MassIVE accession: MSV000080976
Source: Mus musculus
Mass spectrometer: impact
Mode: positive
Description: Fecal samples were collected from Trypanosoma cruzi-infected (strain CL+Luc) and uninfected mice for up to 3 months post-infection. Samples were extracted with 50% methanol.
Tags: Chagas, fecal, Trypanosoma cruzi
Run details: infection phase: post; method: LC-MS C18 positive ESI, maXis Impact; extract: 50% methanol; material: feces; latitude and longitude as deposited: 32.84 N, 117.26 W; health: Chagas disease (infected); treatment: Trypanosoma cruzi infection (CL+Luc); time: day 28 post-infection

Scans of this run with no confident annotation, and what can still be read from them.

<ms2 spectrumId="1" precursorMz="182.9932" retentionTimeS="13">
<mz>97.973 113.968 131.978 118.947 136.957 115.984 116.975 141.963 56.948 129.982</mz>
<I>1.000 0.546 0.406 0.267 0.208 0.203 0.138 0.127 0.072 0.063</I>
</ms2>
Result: Reads as inorganic or metal-containing ion.

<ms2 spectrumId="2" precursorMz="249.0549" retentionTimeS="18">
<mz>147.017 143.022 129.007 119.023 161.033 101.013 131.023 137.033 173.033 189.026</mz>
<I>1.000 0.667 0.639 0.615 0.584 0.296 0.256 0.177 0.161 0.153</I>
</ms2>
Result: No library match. Tentative formulas, best first: C8H13N2O5S+, score 0.26.

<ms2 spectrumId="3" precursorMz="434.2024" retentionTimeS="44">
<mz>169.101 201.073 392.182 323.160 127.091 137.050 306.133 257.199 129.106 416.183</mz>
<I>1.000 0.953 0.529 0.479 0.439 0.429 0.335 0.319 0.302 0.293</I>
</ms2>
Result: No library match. Formula: undetermined.

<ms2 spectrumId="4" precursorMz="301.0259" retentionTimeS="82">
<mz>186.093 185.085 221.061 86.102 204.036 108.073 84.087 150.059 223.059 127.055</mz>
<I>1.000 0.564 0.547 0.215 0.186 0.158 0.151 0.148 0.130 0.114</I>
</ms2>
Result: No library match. Formula: undetermined. Losses from the precursor: HPO3 to 221.061.

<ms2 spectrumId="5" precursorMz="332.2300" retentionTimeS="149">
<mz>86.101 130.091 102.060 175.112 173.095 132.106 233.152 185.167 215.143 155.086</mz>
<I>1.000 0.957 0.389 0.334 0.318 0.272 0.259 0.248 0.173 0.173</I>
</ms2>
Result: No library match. Formula: undetermined.

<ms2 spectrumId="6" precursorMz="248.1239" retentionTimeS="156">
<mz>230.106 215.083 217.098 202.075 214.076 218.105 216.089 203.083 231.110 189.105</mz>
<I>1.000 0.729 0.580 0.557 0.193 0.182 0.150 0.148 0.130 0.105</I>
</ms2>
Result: Reads as metal adduct ion.

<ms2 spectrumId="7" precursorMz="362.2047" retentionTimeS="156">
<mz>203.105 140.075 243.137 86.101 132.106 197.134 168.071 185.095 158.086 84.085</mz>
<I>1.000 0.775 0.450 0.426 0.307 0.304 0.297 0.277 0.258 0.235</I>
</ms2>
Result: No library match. Formula: undetermined.

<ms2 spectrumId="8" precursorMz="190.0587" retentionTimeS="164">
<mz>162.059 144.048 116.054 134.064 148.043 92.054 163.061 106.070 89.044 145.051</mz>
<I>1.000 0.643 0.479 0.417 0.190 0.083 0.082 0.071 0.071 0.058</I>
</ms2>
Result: Reads as aluminium adduct ion (AlC10H11O2+).

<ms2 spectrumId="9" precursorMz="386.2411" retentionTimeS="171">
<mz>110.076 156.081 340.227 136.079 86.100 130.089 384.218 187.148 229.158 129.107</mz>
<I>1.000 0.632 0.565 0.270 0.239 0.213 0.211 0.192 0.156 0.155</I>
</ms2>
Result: Best ion formula, uncertain: C17H32N5O5+. This ion alone may not settle the call. Much of the strong signal is not assigned to this ion.

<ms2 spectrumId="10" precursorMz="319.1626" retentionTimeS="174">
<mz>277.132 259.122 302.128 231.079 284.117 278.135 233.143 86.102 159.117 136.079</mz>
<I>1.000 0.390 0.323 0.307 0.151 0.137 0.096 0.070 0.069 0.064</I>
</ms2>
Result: Reads as metal adduct ion.

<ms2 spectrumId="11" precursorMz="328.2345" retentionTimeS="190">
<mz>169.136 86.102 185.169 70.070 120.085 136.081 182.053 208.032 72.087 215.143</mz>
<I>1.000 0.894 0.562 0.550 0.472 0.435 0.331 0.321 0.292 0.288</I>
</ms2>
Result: Best ion formula, uncertain: C14H34NO7+. The call may need more than this one scan. Much of the strong signal is not assigned to this ion.

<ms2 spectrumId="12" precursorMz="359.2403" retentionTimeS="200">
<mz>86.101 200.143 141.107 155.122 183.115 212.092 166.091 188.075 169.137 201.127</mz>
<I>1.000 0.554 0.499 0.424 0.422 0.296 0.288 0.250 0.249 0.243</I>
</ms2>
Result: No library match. Formula: undetermined.

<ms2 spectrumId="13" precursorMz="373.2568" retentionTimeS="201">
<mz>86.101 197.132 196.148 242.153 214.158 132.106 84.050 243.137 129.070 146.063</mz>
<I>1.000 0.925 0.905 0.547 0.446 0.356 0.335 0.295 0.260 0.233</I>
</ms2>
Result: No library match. Formula: undetermined.

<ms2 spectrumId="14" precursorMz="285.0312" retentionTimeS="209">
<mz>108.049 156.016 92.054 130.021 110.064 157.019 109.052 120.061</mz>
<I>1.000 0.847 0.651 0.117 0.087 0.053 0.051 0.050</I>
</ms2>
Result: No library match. Tentative formulas, best first: C7H14N2O6PS+, score 0.11.

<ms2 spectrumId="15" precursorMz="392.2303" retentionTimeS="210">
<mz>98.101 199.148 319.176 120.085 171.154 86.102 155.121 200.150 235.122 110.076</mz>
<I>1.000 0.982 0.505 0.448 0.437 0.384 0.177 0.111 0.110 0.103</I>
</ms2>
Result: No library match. Formula: undetermined.

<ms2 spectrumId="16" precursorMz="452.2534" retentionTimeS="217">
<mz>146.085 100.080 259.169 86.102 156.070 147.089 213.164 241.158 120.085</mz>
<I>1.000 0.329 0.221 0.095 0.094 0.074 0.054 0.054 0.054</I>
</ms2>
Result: Best ion formula, uncertain: C20H38NO10+. The call may need more than this one scan. Much of the strong signal is not assigned to this ion.

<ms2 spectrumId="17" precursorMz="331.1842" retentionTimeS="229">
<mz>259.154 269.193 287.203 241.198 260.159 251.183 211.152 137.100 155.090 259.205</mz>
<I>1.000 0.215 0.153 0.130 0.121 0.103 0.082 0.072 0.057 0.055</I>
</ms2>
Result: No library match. Tentative formulas, best first: C19H27N2OS+, score 0.13.

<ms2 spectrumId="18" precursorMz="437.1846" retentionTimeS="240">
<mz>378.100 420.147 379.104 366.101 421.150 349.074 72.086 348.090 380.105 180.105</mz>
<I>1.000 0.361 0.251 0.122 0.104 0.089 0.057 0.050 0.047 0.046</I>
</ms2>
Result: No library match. Tentative formulas, best first: C23H25N4O5+, score 0.45.

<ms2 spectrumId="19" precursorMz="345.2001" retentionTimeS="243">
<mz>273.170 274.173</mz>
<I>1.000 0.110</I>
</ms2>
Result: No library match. Tentative formulas, best first: C20H29N2OS+, score 0.14.

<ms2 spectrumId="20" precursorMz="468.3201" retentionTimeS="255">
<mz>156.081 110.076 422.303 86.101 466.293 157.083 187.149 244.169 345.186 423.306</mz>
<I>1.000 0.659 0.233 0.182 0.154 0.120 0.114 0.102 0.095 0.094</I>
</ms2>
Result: Best ion formula, uncertain: C28H42N3O3+. This scan alone may not settle the call.

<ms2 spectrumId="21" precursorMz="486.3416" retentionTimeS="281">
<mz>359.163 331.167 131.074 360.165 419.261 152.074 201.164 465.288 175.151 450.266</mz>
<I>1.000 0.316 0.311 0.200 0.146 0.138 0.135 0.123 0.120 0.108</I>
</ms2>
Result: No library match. Formula: undetermined.

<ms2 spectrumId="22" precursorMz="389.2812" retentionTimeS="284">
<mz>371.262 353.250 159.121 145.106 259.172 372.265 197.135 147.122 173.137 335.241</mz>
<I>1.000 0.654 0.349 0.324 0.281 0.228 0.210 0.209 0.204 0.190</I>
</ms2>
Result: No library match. Formula: undetermined.

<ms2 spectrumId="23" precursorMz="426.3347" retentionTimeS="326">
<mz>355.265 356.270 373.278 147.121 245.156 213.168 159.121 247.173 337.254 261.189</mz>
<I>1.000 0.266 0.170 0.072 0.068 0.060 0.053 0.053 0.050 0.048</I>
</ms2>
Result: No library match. Tentative formulas, best first: C28H44NO2+, score 0.11.

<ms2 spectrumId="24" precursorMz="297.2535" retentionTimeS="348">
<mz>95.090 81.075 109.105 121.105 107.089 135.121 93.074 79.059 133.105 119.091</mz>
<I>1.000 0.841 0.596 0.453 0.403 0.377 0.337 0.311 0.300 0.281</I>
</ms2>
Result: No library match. Formula: undetermined.

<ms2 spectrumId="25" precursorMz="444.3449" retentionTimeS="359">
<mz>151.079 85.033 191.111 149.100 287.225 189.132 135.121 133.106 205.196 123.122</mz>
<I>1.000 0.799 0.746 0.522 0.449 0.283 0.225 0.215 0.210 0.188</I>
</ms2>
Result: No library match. Formula: undetermined.

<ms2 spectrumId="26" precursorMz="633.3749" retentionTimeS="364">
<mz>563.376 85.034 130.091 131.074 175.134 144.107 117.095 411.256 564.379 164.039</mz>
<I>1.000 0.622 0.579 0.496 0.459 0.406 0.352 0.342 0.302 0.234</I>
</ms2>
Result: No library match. Formula: undetermined.

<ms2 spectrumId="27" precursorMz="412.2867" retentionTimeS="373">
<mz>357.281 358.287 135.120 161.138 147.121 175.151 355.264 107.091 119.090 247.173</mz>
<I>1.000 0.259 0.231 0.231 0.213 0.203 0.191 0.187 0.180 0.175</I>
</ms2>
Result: Best ion formula, uncertain: C26H38NO3+. The call may need more than this one scan. Much of the strong signal is not assigned to this ion.

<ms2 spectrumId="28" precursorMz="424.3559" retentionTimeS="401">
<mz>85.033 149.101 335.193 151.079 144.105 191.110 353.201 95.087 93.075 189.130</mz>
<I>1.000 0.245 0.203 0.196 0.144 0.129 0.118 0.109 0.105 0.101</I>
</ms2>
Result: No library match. Formula: undetermined.

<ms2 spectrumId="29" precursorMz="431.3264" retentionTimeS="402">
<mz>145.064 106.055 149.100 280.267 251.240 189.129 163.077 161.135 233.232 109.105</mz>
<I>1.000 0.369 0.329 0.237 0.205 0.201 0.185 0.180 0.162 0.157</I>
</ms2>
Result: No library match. Formula: undetermined.

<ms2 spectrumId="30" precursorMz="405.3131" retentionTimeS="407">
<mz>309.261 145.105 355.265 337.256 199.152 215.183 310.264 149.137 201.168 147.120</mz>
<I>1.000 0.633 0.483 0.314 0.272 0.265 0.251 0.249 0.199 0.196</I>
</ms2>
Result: Best ion formula, uncertain: C27H42NaO+. This ion alone may not settle the call. Much of the strong signal is not assigned to this ion.

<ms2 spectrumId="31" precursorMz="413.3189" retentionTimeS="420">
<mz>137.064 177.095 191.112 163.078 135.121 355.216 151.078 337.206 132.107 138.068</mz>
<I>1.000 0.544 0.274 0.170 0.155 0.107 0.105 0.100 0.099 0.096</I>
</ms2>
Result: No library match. Formula: undetermined.

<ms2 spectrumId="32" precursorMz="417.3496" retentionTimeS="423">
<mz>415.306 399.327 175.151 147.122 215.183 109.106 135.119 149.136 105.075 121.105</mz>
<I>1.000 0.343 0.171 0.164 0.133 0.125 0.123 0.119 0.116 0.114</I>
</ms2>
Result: Best ion formula, uncertain: C26H45N2O2+. Much of the strong signal is not assigned to this ion.

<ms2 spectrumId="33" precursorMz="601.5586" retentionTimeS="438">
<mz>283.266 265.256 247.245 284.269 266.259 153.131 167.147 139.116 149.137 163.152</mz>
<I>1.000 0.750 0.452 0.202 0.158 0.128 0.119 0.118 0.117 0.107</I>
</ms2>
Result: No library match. Tentative formulas, best first: C40H73O3+, score 0.25.

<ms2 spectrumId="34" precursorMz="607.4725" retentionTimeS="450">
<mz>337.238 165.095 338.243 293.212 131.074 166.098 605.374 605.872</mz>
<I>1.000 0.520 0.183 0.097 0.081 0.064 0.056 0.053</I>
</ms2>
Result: Tentatively the lipid FA 18:3 methyl ester (C19H32O2, [2M+Na]+). This ion alone may not settle the call.
